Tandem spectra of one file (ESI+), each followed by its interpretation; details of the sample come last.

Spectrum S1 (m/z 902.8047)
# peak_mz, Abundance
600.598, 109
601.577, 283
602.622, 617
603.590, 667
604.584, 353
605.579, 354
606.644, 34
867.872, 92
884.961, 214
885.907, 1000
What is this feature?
Ion formula C57H106NO6+; adduct and structure open. The selected precursor is its M+2 isotope peak. Retention 27.9 min.

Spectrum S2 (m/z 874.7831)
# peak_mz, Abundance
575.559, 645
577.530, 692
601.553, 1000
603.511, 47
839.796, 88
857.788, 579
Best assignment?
Ion formula probably C55H104NO6+. Retention 27.9 min.

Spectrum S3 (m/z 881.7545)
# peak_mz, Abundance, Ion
577.612, 84, 
579.673, 44, 
580.658, 67, 
581.640, 56, 
599.608, 1000, C40H80NaO+
600.646, 36, 
603.620, 53, 
606.664, 38, 
607.700, 35, 
625.617, 695, 
Which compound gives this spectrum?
C55H102NaO6+; most likely C55H102O6 as [M+Na]+. No structure assigned. Likely class: Glycerolipids. This scan alone may not settle the call. Retention 28.3 min.

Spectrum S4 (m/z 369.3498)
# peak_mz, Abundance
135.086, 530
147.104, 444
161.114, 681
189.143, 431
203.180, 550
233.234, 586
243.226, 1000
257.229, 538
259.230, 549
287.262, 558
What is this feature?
Ion formula C27H45+; adduct and structure open. This scan alone may not settle the call. Much of the strong signal is not assigned to this ion. Retention 28.7 min.

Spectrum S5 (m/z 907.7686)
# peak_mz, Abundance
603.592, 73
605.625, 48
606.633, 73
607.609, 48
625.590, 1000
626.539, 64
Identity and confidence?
C57H104NaO6+; most likely C57H104O6 as [M+Na]+. No structure assigned. Likely class: Glycerolipids. This scan alone may not settle the call. Retention 28.2 min.

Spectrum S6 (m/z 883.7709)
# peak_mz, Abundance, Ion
543.534, 51, C34H71O4+
577.637, 77, 
579.680, 80, 
599.649, 976, C43H83+
600.599, 50, 
601.627, 750, 
605.657, 94, C42H85O+
627.653, 1000, 
683.814, 48, 
Best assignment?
Ion formula C55H104NaO6+; adduct and structure open. Likely class: Glycerolipids. This scan alone may not settle the call. Retention 28.8 min.

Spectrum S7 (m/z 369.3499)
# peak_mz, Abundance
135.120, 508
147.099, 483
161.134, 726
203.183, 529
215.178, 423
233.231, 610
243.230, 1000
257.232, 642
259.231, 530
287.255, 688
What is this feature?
Ion formula probably C27H45+. This scan alone may not settle the call. Much of the strong signal is not assigned to this ion. Retention 28.8 min.

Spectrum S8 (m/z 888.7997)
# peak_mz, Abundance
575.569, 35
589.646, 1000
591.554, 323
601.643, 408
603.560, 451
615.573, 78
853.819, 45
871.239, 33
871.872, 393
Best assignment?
Ion formula probably C56H106NO6+. Retention 28.0 min.

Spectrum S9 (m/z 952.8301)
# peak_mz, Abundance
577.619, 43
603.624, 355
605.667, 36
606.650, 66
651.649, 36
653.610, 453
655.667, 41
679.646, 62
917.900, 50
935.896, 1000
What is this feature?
Ion formula probably C61H110NO6+. This scan alone may not settle the call. Much of the strong signal is not assigned to this ion. Retention 28.0 min.

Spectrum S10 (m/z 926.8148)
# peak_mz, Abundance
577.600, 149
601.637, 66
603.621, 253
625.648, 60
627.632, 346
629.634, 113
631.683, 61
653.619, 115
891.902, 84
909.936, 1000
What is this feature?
Ion formula probably C59H108NO6+. Much of the strong signal is not assigned to this ion. Retention 28.0 min.

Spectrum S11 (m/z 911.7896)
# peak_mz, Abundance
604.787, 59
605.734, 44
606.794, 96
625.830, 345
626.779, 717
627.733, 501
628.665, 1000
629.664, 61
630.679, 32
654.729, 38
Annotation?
Ion formula probably C57H106NaO6+. The selected precursor is its M+2 isotope peak. Retention 28.9 min.

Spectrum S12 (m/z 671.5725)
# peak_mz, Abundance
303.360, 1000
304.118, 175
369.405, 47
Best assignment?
Ion formula C45H76NaO2+; adduct and structure open. This scan alone may not settle the call. Much of the strong signal is not assigned to this ion. Retention 28.5 min.

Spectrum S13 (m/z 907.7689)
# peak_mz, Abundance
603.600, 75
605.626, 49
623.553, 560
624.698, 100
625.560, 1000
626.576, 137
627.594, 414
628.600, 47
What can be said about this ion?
Ion formula C57H104NaO6+; adduct and structure open. This scan alone may not settle the call. Retention 28.4 min.

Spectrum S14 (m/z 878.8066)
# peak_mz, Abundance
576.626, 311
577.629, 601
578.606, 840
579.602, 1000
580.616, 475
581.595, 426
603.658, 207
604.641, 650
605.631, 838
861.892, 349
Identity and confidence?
Ion formula probably C55H106NO6+. The selected precursor is its M+2 isotope peak. Retention 28.4 min.

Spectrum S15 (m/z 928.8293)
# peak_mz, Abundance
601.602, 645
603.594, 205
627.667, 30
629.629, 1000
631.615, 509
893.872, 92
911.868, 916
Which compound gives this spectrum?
Ion formula probably C59H110NO6+. This scan alone may not settle the call. Retention 28.3 min.

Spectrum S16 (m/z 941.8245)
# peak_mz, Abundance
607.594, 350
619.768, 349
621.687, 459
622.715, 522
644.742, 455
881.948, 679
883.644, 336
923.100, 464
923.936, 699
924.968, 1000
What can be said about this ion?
Ion formula probably C59H109N2O6+. Another ion of the same compound would help confirm this. Retention 27.9 min.

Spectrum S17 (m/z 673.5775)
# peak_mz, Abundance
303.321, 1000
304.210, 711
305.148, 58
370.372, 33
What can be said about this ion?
Ion formula probably C45H76NaO2+. The selected precursor is its M+2 isotope peak. Retention 28.6 min.

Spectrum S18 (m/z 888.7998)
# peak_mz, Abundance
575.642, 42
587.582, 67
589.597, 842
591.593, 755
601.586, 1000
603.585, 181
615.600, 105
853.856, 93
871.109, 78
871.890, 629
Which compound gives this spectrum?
Ion formula probably C56H106NO6+. This scan alone may not settle the call. Retention 28.1 min.

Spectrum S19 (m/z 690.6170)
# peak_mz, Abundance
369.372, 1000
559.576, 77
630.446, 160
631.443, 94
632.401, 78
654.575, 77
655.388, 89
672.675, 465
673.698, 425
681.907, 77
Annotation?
Ion formula probably C47H80NO2+. This scan alone may not settle the call. Retention 28.4 min.

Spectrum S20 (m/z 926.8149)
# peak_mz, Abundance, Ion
269.324, 33, 
287.340, 77, 
603.831, 71, 
605.602, 1000, C44H77+
606.434, 64, 
625.589, 200, C43H77O2+
627.581, 186, 
891.851, 33, 
909.857, 482, 
910.800, 34, 
Which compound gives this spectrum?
C59H108NO6+; most likely C59H104O6 as [M+NH4]+. No structure assigned. Retention 28.1 min.

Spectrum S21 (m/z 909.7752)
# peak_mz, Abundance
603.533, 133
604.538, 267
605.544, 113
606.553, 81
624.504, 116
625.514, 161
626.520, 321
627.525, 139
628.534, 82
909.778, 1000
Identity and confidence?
Ion formula probably C57H104NaO6+. The selected precursor is its M+2 isotope peak. Retention 28.3 min.

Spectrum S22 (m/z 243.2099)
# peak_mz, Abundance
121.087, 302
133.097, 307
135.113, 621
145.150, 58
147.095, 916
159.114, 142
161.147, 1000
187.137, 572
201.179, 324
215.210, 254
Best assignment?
Ion formula C18H27+; adduct and structure open. This scan alone may not settle the call. Much of the strong signal is not assigned to this ion. Retention 28.6 min.

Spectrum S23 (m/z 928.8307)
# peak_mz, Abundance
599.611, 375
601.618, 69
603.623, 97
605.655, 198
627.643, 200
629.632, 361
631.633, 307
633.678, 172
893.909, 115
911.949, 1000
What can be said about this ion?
Ion formula probably C59H110NO6+. Retention 28.4 min.

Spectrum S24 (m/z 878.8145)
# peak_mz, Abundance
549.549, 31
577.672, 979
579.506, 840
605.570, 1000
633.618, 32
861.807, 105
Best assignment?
Ion formula probably C55H108NO6+. Retention 28.8 min.

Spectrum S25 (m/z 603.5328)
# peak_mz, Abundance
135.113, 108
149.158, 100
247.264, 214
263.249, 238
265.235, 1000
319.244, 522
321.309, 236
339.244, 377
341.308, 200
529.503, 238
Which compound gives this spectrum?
Ion formula probably C39H71O4+. Retention 28.4 min.

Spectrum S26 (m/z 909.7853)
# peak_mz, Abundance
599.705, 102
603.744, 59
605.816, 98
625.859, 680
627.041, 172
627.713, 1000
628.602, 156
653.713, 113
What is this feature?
Ion formula C57H106NaO6+; adduct and structure open. This scan alone may not settle the call. Retention 28.7 min.

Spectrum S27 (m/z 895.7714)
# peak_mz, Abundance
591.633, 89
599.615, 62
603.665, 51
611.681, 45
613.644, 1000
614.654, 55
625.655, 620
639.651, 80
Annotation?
Ion formula C56H104NaO6+; adduct and structure open. This scan alone may not settle the call. Retention 28.5 min.

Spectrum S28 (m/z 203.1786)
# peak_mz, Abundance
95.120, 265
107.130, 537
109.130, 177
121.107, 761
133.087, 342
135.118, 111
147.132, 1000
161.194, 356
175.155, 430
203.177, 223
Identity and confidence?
Ion formula probably C15H23+. This scan alone may not settle the call. Much of the strong signal is not assigned to this ion. Retention 28.7 min.

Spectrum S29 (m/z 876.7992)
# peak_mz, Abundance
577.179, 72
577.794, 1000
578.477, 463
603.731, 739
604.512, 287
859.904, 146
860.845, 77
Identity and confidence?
Ion formula probably C55H106NO6+. Retention 28.1 min.

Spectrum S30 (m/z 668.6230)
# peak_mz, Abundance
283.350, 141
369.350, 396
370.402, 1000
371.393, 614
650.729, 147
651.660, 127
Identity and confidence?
Ion formula probably C45H80NO2+. The selected precursor is its M+2 isotope peak. Retention 28.6 min.

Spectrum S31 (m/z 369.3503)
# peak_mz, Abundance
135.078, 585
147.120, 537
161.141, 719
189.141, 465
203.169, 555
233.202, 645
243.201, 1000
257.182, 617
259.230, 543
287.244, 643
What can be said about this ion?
No formula scored well. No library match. Retention 28.1 min.

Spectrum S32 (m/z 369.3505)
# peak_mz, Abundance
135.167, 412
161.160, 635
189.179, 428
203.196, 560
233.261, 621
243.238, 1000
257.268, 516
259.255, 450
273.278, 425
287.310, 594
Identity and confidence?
Ion formula probably C27H45+. This scan alone may not settle the call. Much of the strong signal is not assigned to this ion. Retention 28.4 min.

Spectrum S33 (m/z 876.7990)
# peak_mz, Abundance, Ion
519.593, 36, 
575.606, 244, 
577.577, 1000, 
579.608, 346, C39H79O2+
603.586, 714, 
605.593, 85, 
659.672, 30, 
859.910, 159, 
Identity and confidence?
Ion formula probably C55H106NO6+. Retention 28.5 min.

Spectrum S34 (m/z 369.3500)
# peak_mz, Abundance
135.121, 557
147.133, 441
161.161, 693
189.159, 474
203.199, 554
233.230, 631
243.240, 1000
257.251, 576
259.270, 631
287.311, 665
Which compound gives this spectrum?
Ion formula C27H45+; adduct and structure open. This scan alone may not settle the call. Much of the strong signal is not assigned to this ion. Retention 28.2 min.

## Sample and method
Organism or sample type: Homo sapiens
Instrument: LTQ Velos ETD
Material: blood plasma
Clinical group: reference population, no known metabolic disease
Method: LC-MS/MS lipidomics positive mode
Data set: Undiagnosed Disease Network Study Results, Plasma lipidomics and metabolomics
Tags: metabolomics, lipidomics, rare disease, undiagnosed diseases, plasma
